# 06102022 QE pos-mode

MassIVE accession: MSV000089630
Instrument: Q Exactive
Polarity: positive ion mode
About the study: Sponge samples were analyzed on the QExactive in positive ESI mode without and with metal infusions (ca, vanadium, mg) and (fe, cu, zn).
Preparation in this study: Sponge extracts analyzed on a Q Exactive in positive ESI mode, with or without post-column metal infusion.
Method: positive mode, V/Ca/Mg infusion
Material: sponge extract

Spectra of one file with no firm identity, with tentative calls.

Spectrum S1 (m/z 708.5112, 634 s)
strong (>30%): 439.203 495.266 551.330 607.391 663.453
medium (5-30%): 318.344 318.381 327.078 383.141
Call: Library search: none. Candidate ion formulas, none certain: C44H71NO4P+ (85% of fragment height).

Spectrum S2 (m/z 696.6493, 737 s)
strong (>30%): 276.269 [C19H34N+] 294.279 [C19H36NO+] 678.639 [C43H84NO4+ (loss of H2O)]
medium (5-30%): 79.055 [C6H7+] 81.070 [C6H9+] 83.086 [C6H11+] 93.070 [C7H9+] 95.086 [C7H11+] 109.101 [C8H13+] 119.085 [C9H11+] 262.253 [C18H32N+] 277.252 280.264 [C18H34NO+] 312.289 318.318 330.301 [C19H40NO3+] 384.385 [C24H50NO2+] 497.273 642.617 660.627 696.651 [precursor]
weak (<5%): 97.101 [C7H13+] 121.101 [C9H13+] 133.101 [C10H13+] 137.098 259.092 281.069 290.285 [C20H36N+] 537.139
Call: A weak lead: Cer 43:1;O4, C43H85NO5, [M+H]+. (p = 0.65)

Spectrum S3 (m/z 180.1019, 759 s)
strong (>30%): 180.102 [precursor]
medium (5-30%): 108.081 [C7H10N+ (loss of C3H4O2)] 113.964 138.092 [C8H12NO+ (loss of C2H2O)] 138.103 162.091 [C10H12NO+ (loss of H2O)]
weak (<5%): 116.972 121.089 131.975 134.097 [C9H12N+ (loss of CH2O2)] 135.117 137.083 155.975 156.975 162.128
Call: C10H14NO2+; most likely C10H13NO2 as [M+H]+. No structure assigned. (p = 0.85)

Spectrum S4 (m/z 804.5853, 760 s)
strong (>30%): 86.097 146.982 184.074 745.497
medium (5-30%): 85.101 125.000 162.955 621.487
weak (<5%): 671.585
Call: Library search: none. No formula scored well. By mass alone: 86.097 C5H12N+, 85.101 C6H13+.
